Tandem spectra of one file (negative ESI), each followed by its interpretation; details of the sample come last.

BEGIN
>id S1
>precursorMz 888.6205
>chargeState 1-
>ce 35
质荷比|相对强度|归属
888.6191|100.0|C48H90NO11S- (precursor)
96.9594|4.4|HO4S-
214.9962|1.4|
702.3727|1.4|
379.1723|1.3|
248.8738|1.3|
140.1311|1.0|
172.9093|1.0|
114.0378|0.8|C5H8NS-
END
Best ion formula, uncertain: C48H90NO11S-. Eluted at 434 s.

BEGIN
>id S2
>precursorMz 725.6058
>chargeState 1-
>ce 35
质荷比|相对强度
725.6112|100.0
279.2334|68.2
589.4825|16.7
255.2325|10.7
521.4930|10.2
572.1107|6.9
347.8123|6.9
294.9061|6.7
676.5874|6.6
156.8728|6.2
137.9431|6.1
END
Ranked ion formulas (unconfirmed): C47H81O5- 0.75; C42H81N2O7- 0.21. Top candidate: [M-H]- of C47H82O5. Under C47H81O5-: fragment formulas: 589.4825 C37H65O5-, 521.4930 C34H65O3-, 279.2334 C18H31O2-, 255.2325 C16H31O2-. Eluted at 448 s.

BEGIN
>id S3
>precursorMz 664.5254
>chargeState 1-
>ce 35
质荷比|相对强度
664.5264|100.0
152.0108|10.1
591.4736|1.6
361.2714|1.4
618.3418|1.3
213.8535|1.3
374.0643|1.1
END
Ranked ion formulas (unconfirmed): C36H75NO7P- 0.51. Under C36H75NO7P-: fragments: 591.4736 C33H68O6P-, 361.2714 C23H37O3-, 152.0108 C3H7NO4P-. Eluted at 450 s.

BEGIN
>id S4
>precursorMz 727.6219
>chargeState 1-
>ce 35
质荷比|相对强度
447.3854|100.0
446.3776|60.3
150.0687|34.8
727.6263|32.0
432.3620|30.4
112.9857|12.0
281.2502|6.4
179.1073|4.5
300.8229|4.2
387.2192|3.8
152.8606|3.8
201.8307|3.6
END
Ranked ion formulas (unconfirmed): C47H83O5- 0.73. Under C47H83O5-: peaks explained: 447.3854 C29H51O3-, 281.2502 C18H33O2-, 179.1073 C11H15O2-. Eluted at 464 s.

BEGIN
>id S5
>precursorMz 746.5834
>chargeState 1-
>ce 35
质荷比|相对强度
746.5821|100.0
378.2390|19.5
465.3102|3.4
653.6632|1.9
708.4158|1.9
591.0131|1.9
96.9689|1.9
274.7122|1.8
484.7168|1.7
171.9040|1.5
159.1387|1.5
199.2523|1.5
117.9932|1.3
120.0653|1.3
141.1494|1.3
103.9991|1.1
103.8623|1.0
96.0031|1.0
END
Ranked ion formulas (unconfirmed): C45H81NO5P- 0.14. Eluted at 464 s.

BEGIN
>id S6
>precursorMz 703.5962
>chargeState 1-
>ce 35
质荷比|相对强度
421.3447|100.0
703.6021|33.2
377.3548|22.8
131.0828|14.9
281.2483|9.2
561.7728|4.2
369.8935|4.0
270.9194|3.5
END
Ranked ion formulas (unconfirmed): C43H79N2O5- 0.13. Eluted at 473 s.

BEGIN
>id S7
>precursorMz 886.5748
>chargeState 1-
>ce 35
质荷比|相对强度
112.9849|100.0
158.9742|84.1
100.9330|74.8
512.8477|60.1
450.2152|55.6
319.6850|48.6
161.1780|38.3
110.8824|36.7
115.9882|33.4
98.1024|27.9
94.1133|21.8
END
Best ion formula, uncertain: C45H86NNaO12P-. Another ion of the same compound would help confirm this. Eluted at 483 s.

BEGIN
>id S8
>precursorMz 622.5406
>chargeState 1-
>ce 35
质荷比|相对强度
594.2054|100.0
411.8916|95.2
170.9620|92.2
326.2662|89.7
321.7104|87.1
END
Best ion formula, uncertain: C38H72NO5-. Another ion of the same compound would help confirm this. Much of the strong signal is not assigned to this ion. Eluted at 485 s.

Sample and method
Organism: Homo sapiens
Mass spectrometer: Obitrap ID-X Tribrid
Decomposition stage: Skeletonised
Clinical group: deceased body donor
Time: 219 days post-mortem
Method: HILIC, negative ESI, metabolomics
Material: tibial bone
Dataset: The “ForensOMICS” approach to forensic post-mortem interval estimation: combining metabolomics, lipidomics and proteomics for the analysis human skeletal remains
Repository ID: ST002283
